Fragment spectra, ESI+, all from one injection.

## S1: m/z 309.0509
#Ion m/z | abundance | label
59.0501 | 3 | 
71.0500 | 10 | C4H7O+
82.9901 | 22 | H4O3P+
83.0500 | 18 | C5H7O+
101.0604 | 3 | 
103.0761 | 6 | C5H11O2+
117.0105 | 3 | 
127.0160 | 100 | C2H8O4P+
135.0210 | 7 | C4H8O3P+
153.0312 | 5 | C4H10O4P+
183.0422 | 24 | C5H12O5P+
184.0453 | 4 | 
227.0684 | 13 | C7H16O6P+ (H3O3P lost)
245.0790 | 17 | 
273.0289 | 4 | C7H15O7P2+ (2 H2O lost)
309.0497 | 6 | C7H19O9P2+ (precursor)
Assignment: Tentative composition C7H19O9P2+. It comes off at 92 s.
Possible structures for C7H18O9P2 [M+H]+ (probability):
COP(=O)(OC)OCC(CO)(CO)COP(O)O (in silico): 0.14
not listed: 0.86

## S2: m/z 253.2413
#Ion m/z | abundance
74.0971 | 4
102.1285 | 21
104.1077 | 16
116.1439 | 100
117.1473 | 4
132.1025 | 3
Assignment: Small ions: 116.1439 C7H18N+, 102.1285 C6H16N+. It comes off at 92 s.

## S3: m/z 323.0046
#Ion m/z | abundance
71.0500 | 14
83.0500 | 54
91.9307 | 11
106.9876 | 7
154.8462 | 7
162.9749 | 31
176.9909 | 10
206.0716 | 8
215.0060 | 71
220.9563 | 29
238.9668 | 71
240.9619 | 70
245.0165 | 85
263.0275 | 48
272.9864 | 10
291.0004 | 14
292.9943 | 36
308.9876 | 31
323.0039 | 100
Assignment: Precursor loses CH2O to 292.9943. Ranked ion formulas (unconfirmed): C16H10Cl2FO2+, score 0.12. It comes off at 93 s.

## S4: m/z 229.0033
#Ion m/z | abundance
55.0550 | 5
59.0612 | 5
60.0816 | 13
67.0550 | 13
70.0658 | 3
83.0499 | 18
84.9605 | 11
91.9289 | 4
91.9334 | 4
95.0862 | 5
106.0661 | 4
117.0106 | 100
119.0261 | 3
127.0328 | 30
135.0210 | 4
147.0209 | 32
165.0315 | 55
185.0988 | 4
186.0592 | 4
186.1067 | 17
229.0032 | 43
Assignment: No confident match or formula. It comes off at 94 s.

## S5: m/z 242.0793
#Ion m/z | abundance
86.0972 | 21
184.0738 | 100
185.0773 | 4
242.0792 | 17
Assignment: Small ions: 86.0972 C5H12N+. Ranked ion formulas (unconfirmed): C7H17NO6P+, score 0.38. It comes off at 95 s.

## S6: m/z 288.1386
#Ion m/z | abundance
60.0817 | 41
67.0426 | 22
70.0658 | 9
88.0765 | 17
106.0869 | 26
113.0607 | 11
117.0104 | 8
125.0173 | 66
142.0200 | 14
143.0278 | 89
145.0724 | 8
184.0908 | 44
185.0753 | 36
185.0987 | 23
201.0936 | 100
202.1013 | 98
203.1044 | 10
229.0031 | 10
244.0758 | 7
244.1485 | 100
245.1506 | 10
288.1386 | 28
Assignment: Precursor loses CO2 to 244.1485. Small ions: 106.0869 C4H12NO2+, 88.0765 C4H10NO+, 70.0658 C4H8N+, 60.0817 C3H10N+. Ranked ion formulas (unconfirmed): C12H22N3O3S+, score 0.21. It comes off at 95 s.

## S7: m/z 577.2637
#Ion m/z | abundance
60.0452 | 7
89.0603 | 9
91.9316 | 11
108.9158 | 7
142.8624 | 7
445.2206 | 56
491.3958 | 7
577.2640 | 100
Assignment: Precursor loses C5H8O4 to 445.2206. Small ions: 89.0603 C4H9O2+, 60.0452 C2H6NO+. It comes off at 95 s.

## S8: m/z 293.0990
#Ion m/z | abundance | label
71.0500 | 23 | C4H7O+
74.0608 | 5 | C3H8NO+
83.0500 | 21 | C5H7O+
86.0610 | 9 | C4H8NO+
88.0401 | 10 | C3H6NO2+
97.0056 | 88 | 
101.0606 | 12 | C5H9O2+
114.0554 | 10 | C5H8NO2+
117.0105 | 6 | 
119.0707 | 13 | C5H11O3+
132.0660 | 51 | C5H10NO3+
138.0552 | 5 | C7H8NO2+
149.0363 | 9 | C7H5N2O2+
160.0608 | 100 | C6H10NO4+ (piece *CCN(CC(=O)O)CC(=O)O)
161.0643 | 6 | 
165.0310 | 5 | C7H5N2O3+
167.0473 | 5 | C7H7N2O3+
197.0579 | 24 | C8H9N2O4+ (C2H8O4 lost)
215.0684 | 26 | C8H11N2O5+ (C2H6O3 lost)
236.1494 | 11 | 
243.0181 | 6 | 
293.1002 | 15 | C10H17N2O8+ (precursor)
Assignment: [M+H]+ of C10H16N2O8, probably EDTA, O=C(O)CN(CCN(CC(=O)O)CC(=O)O)CC(=O)O. It comes off at 95 s.
Possible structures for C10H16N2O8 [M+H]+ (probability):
EDTA, O=C(O)CN(CCN(CC(=O)O)CC(=O)O)CC(=O)O: 0.74
O=CC(O)N(CCN(CC(=O)O)CC(=O)O)CC(=O)O: 0.04
C=COON(CCN(CC(=O)O)CC(=O)O)OOC=C: 0.03
O=COCN(CCN(COC=O)CC(=O)O)CC(=O)O: 0.03
not listed: 0.16

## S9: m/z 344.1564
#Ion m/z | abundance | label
61.0292 | 3 | 
69.0344 | 21 | C4H5O+
81.0343 | 33 | C5H5O+
85.0292 | 43 | C4H5O2+
87.0448 | 16 | C4H7O2+
89.0605 | 10 | C4H9O2+
97.0291 | 48 | C5H5O2+
99.0449 | 12 | C5H7O2+
105.0552 | 13 | C4H9O3+
109.0290 | 24 | C6H5O2+
123.0657 | 10 | C4H11O4+
127.0395 | 32 | C6H7O3+
133.0865 | 6 | C6H13O3+
145.0499 | 56 | C6H9O4+
187.0607 | 95 | C8H11O5+
188.0638 | 7 | 
205.0713 | 100 | 
206.0751 | 8 | 
291.1077 | 7 | C12H19O8+ (2 H2O + NH3 lost)
327.1299 | 5 | C12H23O10+ (NH3 lost)
327.2018 | 6 | 
Assignment: C12H26NO10+; most likely C12H22O10 as [M+NH4]+. No structure assigned. It comes off at 96 s.

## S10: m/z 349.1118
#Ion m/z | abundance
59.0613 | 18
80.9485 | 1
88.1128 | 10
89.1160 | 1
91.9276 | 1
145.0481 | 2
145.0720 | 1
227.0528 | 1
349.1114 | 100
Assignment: Composition C12H22NaO10+; not identified further. Another ion of the same compound would help confirm this. It comes off at 96 s.

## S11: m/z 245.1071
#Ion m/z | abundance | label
58.0660 | 8 | C3H8N+
60.0817 | 15 | C3H10N+
67.0426 | 8 | 
70.0661 | 5 | C4H8N+
84.0816 | 5 | C5H10N+
84.9604 | 14 | 
85.0292 | 57 | C4H5O2+
112.0512 | 6 | C4H6N3O+
113.1079 | 8 | C6H13N2+
114.0919 | 5 | C6H12NO+
125.0173 | 24 | C5H5N2S+
127.0160 | 12 | 
129.1027 | 4 | C6H13N2O+
142.0193 | 4 | 
143.0277 | 23 | C5H7N2OS+
184.0907 | 100 | C8H14N3S+ (CH3NO2 lost)
185.0948 | 8 | 
187.0974 | 7 | 
202.1014 | 19 | C8H16N3OS+ (HNCO lost)
205.0688 | 23 | 
228.0805 | 11 | C9H14N3O2S+ (NH3 lost)
245.1065 | 6 | C9H17N4O2S+ (precursor)
Assignment: Tentative composition C9H17N4O2S+. It comes off at 97 s.

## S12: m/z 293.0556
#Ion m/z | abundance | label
71.0500 | 20 | C4H7O+
78.9952 | 4 | 
83.0499 | 24 | C5H7O+
97.0056 | 100 | CH6O3P+
101.0604 | 13 | C5H9O2+
117.0105 | 9 | 
119.0707 | 16 | C5H11O3+
147.0209 | 3 | 
149.0365 | 9 | C5H10O3P+
165.0315 | 6 | C5H10O4P+
167.0471 | 8 | C5H12O4P+
197.0578 | 30 | C6H14O5P+ (CH5O3P lost)
215.0683 | 35 | 
243.0186 | 8 | C6H13O6P2+ (CH6O2 lost)
Assignment: C7H19O8P2+; most likely C7H18O8P2 as [M+H]+. No structure assigned. Likely class: Organic phosphonic acids and derivatives. A better scan would help confirm this. It comes off at 98 s.
Possible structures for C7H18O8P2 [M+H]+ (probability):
CP(=O)(O)OCC(CO)(CO)COP(C)(=O)O: 0.37
not listed: 0.63

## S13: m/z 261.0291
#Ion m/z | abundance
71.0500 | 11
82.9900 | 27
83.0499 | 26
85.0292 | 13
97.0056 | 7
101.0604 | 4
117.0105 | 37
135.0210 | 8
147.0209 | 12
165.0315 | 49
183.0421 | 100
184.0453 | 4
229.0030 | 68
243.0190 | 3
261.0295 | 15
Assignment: Probably not a sample metabolite as such: calcium adduct ion, CaC8H13O7+. It comes off at 98 s.

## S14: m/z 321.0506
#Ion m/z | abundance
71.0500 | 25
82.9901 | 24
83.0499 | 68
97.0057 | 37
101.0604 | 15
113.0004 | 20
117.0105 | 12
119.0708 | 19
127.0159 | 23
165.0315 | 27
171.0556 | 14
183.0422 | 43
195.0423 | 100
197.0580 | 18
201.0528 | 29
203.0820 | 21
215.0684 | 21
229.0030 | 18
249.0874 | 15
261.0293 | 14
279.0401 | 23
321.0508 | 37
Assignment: Precursor loses C2H2O to 279.0401, C2H4O2 to 261.0293. Small ions: 119.0708 C5H11O3+. It comes off at 98 s.

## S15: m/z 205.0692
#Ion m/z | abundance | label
60.0817 | 12 | 
72.0452 | 4 | 
73.0404 | 3 | 
85.0292 | 100 | C4H5O2+
86.0324 | 8 | 
98.0971 | 5 | 
104.0712 | 7 | 
112.0511 | 3 | 
144.1023 | 3 | 
145.0499 | 12 | C6H9O4+ (H5NaO2 lost)
145.0763 | 8 | 
146.0613 | 6 | 
149.0237 | 27 | 
160.0607 | 27 | 
172.0719 | 25 | 
173.0760 | 4 | 
188.0712 | 5 | 
205.0688 | 12 | C6H14NaO6+ (precursor)
Assignment: [M+Na]+ of C6H14O6; probably Mannitol, OCC(O)C(O)C(O)C(O)CO or a near isomer. Likely class: Organooxygen compounds. A better scan would help confirm this. It comes off at 99 s.
Possible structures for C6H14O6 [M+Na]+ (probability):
Mannitol, OCC(O)C(O)C(O)C(O)CO: 0.87
not listed: 0.13

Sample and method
Organism or sample type: Homo sapiens
MS platform: Q-Exactive
Preparation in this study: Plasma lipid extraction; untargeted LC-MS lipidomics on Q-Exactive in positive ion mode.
Material: plasma
Method: positive mode LC-MS, Q-Exactive
Clinical group: normal control
Study: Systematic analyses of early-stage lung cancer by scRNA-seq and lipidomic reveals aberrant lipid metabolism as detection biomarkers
